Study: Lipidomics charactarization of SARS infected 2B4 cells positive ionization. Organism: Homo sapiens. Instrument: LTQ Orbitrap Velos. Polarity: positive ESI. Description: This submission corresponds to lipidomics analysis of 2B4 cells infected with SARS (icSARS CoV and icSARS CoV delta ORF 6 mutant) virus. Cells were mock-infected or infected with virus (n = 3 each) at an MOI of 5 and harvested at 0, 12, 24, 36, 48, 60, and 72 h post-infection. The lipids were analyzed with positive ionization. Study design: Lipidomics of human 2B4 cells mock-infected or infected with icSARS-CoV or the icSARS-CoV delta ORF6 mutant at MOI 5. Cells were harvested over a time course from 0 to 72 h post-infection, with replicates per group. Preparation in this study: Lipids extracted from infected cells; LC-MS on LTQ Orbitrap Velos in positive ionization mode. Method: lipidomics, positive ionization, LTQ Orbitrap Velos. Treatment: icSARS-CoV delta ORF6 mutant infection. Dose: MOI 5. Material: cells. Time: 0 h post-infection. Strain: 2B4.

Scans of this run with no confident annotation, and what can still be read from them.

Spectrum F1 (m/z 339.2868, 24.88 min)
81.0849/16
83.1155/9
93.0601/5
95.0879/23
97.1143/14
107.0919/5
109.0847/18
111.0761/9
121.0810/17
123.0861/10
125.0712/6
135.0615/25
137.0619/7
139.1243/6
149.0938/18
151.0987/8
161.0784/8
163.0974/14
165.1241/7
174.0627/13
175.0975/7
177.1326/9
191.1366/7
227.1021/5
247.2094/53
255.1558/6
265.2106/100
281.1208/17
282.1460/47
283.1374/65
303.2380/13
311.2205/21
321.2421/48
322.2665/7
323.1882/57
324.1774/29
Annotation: Tentative composition C21H39O3+. A better scan would help confirm this. Some main peaks are unassigned, so the spectrum may be mixed.

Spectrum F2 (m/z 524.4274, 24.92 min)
184.0318/9
195.0779/3
270.2564/40
281.1494/5
342.2241/11 <C18H32NO5+>
505.5097/3
506.4188/100 <C31H56NO4+ loss of H2O>
507.4419/13
Annotation: Tentative composition C31H58NO5+.

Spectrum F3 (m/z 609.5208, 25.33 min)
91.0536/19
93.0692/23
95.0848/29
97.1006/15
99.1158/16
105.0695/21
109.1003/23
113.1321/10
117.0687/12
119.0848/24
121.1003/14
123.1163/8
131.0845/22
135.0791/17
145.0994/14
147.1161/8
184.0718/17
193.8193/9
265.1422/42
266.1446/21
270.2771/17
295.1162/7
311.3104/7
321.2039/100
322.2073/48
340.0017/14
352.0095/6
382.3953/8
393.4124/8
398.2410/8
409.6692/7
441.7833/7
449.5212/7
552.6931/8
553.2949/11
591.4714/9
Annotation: Fragments with one fitting formula: 147.1161 C11H15+, 131.0845 C10H11+, 123.1163 C9H15+, 121.1003 C9H13+, 119.0848 C9H11+, 117.0687 C9H9+, 113.1321 C8H17+, 109.1003 C8H13+, 105.0695 C8H9+, 99.1158 C7H15+, 97.1006 C7H13+, 95.0848 C7H11+, 93.0692 C7H9+, 91.0536 C7H7+. Commonly read as 91.0536 (benzyl or tropylium), though other structures fit. Formula: undetermined. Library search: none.

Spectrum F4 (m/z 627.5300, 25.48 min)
163.1094/2
175.0943/3
187.1208/2
189.0856/2
201.2295/3
203.0915/5
265.2099/8
269.1819/5
271.1613/4
289.1981/5
321.2287/3
327.2256/2
339.2685/17
340.2527/9
341.2654/100 <C20H37O4+>
342.2629/20
343.2591/14
345.2068/20
553.4390/4
571.3694/7
609.3281/5
610.4655/4
627.5384/23
Annotation: Likely formula C41H72O5 ([M+H-H2O]+, ion C41H71O4+). Likely class: Glycerolipids. A better scan would help confirm this.

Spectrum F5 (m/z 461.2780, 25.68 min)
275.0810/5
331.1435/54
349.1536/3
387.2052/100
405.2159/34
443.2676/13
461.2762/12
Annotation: Neutral losses: H2O to 443.2676, C4H8 to 405.2159. Formula candidates: C27H42O4P+ (score 0.59, explains 100%). The first would be C27H41O4P as [M+H]+. Assuming C27H42O4P+: fragments: 443.2676 C27H40O3P+, 405.2159 C23H34O4P+, 387.2052 C23H32O3P+, 331.1435 C19H24O3P+, 275.0810 C15H16O3P+. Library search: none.

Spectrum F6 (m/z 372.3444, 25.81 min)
116.1448/2
129.0216/55
270.2407/100 <C16H32NO2+>
271.2954/3
283.2454/7
298.2809/3
316.2574/9
354.2853/5
355.2381/4
372.3436/79 <precursor>
Annotation: Tentative composition C22H46NO3+. A better scan would help confirm this.

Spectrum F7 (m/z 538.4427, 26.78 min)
98.0460/4
104.1064/19 <C5H14NO+>
156.8757/3
184.0718/6 <C9H12O4+•>
270.2773/29 <C17H36NO+>
288.2860/9
295.1886/7 <C17H27O4+>
345.9432/4
431.1783/5
505.0159/4
520.4332/17 <C32H58NO4+ loss of H2O>
538.4449/100 <precursor>
Annotation: Tentative composition C32H60NO5+.

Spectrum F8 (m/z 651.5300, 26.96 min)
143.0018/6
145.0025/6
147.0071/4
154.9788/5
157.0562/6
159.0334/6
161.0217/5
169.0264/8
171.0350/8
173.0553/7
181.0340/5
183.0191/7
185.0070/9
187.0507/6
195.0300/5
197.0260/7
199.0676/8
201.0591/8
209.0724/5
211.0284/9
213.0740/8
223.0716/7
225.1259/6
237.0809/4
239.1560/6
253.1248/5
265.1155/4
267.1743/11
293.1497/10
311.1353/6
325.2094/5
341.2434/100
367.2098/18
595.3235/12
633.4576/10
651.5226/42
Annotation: Composition C43H71O4+; not identified further. A better scan would help confirm this. Some main peaks are unassigned, so the spectrum may be mixed.
